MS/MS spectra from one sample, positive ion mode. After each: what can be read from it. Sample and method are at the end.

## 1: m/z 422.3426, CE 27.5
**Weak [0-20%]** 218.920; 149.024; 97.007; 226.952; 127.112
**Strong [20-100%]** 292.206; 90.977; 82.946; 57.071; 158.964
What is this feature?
Candidate ion formulas, none certain: C29H44NO+, score 0.89. The first would be C29H43NO as [M+H]+. Under C29H44NO+: fragments: 292.206 C21H26N+, 127.112 C8H15O+, 57.071 C4H9+. Elutes at 9.0 min.

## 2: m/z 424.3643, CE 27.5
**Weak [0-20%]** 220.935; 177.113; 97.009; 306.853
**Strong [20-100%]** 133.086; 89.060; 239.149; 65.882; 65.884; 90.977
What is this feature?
[M+NH4]+ of C22H46O6; probably Laureth-5, CCCCCCCCCCCCOCCOCCOCCOCCOCCO or a near isomer. Confidence 0.72. Elutes at 9.1 min.
Assigned peaks: m/z 239.149 C10H23O6+
Possible structures for C22H46O6 [M+NH4]+ (probability): Laureth-5, CCCCCCCCCCCCOCCOCCOCCOCCOCCO (0.44) | CCCCCCCCOCCOCCOCCOCCOCCOCCCC (0.07) | CCCCCCOCCOCCOCCOCCOCCOCCCCCC (0.04) | other (0.45)

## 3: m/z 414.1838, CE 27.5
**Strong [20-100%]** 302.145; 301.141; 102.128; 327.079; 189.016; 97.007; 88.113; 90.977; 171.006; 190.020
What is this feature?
Fragments with one fitting formula: 102.128 C6H16N+, 88.113 C5H14N+. The spectrum may be mixed. Elutes at 9.1 min.

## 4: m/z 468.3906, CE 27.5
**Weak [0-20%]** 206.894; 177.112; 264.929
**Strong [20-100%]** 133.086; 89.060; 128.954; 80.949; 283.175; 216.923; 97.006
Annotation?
C24H54NO7+; most likely C24H50O7 as [M+NH4]+. No structure assigned. Class: Organooxygen compounds. Confidence 0.78. Elutes at 9.1 min.
Assigned peaks: m/z 283.175 C12H27O7+
Possible structures for C24H50O7 [M+NH4]+ (probability): Hexaethylene glycol monododecyl ether, CCCCCCCCCCCCOCCOCCOCCOCCOCCOCCO (0.19) | other (0.81)

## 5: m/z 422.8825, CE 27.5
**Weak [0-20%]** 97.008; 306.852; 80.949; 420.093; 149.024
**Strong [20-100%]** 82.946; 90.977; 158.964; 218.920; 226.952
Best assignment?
Reads as inorganic or metal-containing ion. Confidence 0.80. Elutes at 9.2 min.

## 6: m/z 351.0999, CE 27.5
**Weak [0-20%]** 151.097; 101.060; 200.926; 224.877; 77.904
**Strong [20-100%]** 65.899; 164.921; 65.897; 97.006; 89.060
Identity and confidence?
Ion formula C19H20KO4+; adduct and structure open. This ion alone may not settle the call. Some main peaks are unassigned, so the spectrum may be mixed. Elutes at 9.3 min.

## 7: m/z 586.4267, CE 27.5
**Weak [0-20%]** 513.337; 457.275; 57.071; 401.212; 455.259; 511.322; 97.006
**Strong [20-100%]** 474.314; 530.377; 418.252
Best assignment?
Candidate ion formulas, none certain: C39H56NO3+, score 0.86. Under C39H56NO3+: assigned ions: 513.337 C35H45O3+, 457.275 C31H37O3+, 401.212 C27H29O3+, 57.071 C4H9+. Elutes at 9.4 min.

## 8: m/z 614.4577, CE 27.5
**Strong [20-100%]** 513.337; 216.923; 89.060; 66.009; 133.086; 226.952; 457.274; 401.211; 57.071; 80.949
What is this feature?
Fragments with one fitting formula: 133.086 C6H13O3+, 89.060 C4H9O2+. Often a marker: 133.086 (polyethylene glycol unit), 89.060 (polyethylene glycol unit); isomers are possible. Elutes at 9.4 min.

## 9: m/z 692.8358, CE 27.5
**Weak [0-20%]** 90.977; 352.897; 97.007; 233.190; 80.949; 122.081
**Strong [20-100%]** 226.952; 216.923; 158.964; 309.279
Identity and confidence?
Reads as inorganic or metal-containing ion. Confidence 0.80. Elutes at 9.4 min.

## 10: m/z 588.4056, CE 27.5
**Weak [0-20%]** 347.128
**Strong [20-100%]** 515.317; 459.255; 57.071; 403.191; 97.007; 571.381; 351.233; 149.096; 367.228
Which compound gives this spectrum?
Losses from the precursor: NH3 to 571.381. Fragments with one fitting formula: 149.096 C10H13O+. Elutes at 9.4 min.

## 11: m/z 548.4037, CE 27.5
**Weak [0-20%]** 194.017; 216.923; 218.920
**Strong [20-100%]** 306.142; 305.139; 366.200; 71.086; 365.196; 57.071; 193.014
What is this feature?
Ion formula C33H55O6+; adduct and structure open. Class: Benzene and substituted derivatives. The selected precursor is its M+1 isotope peak. Confidence 0.98. Elutes at 9.4 min.

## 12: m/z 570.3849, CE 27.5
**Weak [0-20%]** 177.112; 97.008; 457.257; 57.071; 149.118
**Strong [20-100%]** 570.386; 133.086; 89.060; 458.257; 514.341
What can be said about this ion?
[M+Na]+ of C33H54O6; probably Tris(2-ethylhexyl)trimellitate, CCCCC(CC)COC(=O)c1ccc(C(=O)OCC(CC)CCCC)c(C(=O)OCC(CC)CCCC)c1 or a near isomer. The selected precursor is its M+1 isotope peak. Confidence 0.75. Elutes at 9.5 min.

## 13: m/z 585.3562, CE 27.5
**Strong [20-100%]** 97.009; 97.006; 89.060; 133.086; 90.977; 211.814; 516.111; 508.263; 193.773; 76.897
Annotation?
Ion formula C33H54KO6+; adduct and structure open. This ion alone may not settle the call. Some main peaks are unassigned, so the spectrum may be mixed. Elutes at 9.5 min.

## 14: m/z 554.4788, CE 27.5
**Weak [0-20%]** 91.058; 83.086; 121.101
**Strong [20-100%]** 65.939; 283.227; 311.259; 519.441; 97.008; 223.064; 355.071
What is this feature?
Best ion formula, uncertain: C33H64NO5+. Elutes at 9.5 min.

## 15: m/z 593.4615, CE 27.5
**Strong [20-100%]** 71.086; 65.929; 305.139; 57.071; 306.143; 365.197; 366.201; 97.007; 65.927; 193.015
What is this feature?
Best ion formula, uncertain: C35H62NO6+. The selected precursor is its M+1 isotope peak. Elutes at 9.5 min.

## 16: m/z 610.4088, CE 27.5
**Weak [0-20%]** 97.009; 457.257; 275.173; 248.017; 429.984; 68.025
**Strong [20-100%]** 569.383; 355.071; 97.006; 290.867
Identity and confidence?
Best ion formula, uncertain: C35H57NNaO6+. This ion alone may not settle the call. Confidence 0.71. The spectrum may be mixed. Elutes at 9.6 min.
Assigned peaks: m/z 248.017 C9H7NNaO6+ | m/z 457.257 C25H38NaO6+ | m/z 569.383 C33H54NaO6+ (C2H3N lost)

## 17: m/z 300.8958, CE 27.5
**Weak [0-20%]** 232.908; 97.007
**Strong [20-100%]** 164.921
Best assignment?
Reads as inorganic or metal-containing ion. Confidence 0.80. The spectrum may be mixed. Elutes at 9.8 min.

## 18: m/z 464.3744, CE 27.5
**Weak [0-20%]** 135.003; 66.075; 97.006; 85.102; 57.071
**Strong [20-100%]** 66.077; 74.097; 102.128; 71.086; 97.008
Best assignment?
Best ion formula, uncertain: C28H50NO4+. Class: Benzene and substituted derivatives. Confidence 0.70. Elutes at 9.8 min.
Assigned peaks: m/z 57.071 C4H9+ | m/z 71.086 C5H11+ | m/z 85.102 C6H13+

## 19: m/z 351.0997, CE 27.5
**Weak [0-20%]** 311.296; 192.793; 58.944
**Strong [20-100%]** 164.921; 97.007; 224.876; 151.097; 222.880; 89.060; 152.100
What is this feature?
Ion formula C19H20KO4+; adduct and structure open. This ion alone may not settle the call. Some main peaks are unassigned, so the spectrum may be mixed. Elutes at 9.8 min.

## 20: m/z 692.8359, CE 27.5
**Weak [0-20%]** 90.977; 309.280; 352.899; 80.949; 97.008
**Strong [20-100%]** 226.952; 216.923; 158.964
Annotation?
Reads as inorganic or metal-containing ion. Confidence 0.80. Elutes at 9.8 min.

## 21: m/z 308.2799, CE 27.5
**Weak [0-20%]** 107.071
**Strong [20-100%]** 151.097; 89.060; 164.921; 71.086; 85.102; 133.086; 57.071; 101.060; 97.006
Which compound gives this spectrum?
C16H38NO4+; most likely C16H34O4 as [M+NH4]+. No structure assigned. Class: Organooxygen compounds. Confidence 0.85. Elutes at 9.9 min.
Assigned peaks: m/z 57.071 C4H9+ | m/z 71.086 C5H11+ | m/z 85.102 C6H13+ | m/z 101.060 C5H9O2+ | m/z 107.071 C4H11O3+ | m/z 151.097 C6H15O4+
Possible structures for C16H34O4 [M+NH4]+ (probability): 2-[2-(2-decoxyethoxy)ethoxy]ethanol, CCCCCCCCCCOCCOCCOCCO (0.22) | 2-[2-(2-decan-2-yloxyethoxy)ethoxy]ethanol, CCCCCCCCC(C)OCCOCCOCCO (0.16) | 2-[2-[2-(3-methylnonoxy)ethoxy]ethoxy]ethanol, CCCCCCC(C)CCOCCOCCOCCO (0.03) | 2-[2-(2-decan-3-yloxyethoxy)ethoxy]ethanol, CCCCCCCC(CC)OCCOCCOCCO (0.03) | other (0.56)

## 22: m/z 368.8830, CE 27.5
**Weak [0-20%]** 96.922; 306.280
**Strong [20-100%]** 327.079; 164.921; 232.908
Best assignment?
Reads as inorganic or metal-containing ion. Confidence 0.80. The spectrum may be mixed. Elutes at 10.0 min.

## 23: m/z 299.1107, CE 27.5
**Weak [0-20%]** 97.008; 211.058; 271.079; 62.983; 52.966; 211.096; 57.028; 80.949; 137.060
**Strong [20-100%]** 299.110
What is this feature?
Best ion formula, uncertain: C12H20NaO7+. Elutes at 10.0 min.

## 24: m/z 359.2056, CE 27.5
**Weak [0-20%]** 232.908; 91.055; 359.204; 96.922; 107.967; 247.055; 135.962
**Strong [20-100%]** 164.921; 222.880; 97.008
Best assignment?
Best ion formula, uncertain: C21H28NO4+. The selected precursor is its M+1 isotope peak. Elutes at 10.0 min.

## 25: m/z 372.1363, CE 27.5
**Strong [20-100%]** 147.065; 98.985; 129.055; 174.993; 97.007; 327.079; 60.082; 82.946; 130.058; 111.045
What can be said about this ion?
Losses from the precursor: C2H7N to 327.079. Fragments with one fitting formula: 147.065 C6H11O4+, 129.055 C6H9O3+, 111.045 C6H7O2+. The spectrum may be mixed. Elutes at 10.1 min.

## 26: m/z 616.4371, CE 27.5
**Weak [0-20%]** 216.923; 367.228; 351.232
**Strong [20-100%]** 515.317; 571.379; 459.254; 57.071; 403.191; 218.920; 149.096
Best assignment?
Candidate ion formulas, none certain: C40H58NO4+, score 0.55. Under C40H58NO4+: peaks explained: 571.379 C38H51O4+, 515.317 C34H43O4+, 459.254 C30H35O4+, 403.191 C26H27O4+, 367.228 C24H31O3+, 351.232 C24H31O2+, 149.096 C10H13O+, 57.071 C4H9+. Losses from the precursor: C2H7N to 571.379. Elutes at 10.3 min.

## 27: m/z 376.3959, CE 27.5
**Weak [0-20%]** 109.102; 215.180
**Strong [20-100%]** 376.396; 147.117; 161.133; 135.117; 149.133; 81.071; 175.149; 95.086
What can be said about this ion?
Fragments with one fitting formula: 161.133 C12H17+, 149.133 C11H17+, 147.117 C11H15+, 135.117 C10H15+, 109.102 C8H13+, 95.086 C7H11+, 81.071 C6H9+. Elutes at 10.4 min.

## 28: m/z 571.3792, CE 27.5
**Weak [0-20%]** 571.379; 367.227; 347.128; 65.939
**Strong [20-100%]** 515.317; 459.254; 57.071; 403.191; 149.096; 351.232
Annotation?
Losses from the precursor: C4H8 to 515.317. Fragments with one fitting formula: 149.096 C10H13O+. Elutes at 10.5 min.

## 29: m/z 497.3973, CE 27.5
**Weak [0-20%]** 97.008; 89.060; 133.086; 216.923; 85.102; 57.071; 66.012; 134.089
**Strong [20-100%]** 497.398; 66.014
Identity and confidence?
Ion formula C31H54NaO3+; adduct and structure open. This ion alone may not settle the call. Elutes at 10.5 min.

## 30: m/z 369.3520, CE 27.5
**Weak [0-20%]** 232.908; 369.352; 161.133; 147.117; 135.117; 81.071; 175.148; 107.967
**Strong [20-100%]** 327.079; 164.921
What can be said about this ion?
Best ion formula, uncertain: C27H45+. This spectrum alone may not be enough to confirm it. Some main peaks are unassigned, so the spectrum may be mixed. The spectrum may be mixed. Elutes at 10.5 min.

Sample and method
Source: Homo sapiens
Mass spectrometer: Thermo Q Exactive Orbitrap
Study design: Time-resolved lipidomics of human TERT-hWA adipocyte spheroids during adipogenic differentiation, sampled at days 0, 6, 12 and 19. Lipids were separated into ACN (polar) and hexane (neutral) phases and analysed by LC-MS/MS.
Extract: hexane phase
Method: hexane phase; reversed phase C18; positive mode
Strain: TERT-hWA
Time: day 6
Treatment: adipogenic differentiation cocktail
Material: Adipocyte spheroids
Title: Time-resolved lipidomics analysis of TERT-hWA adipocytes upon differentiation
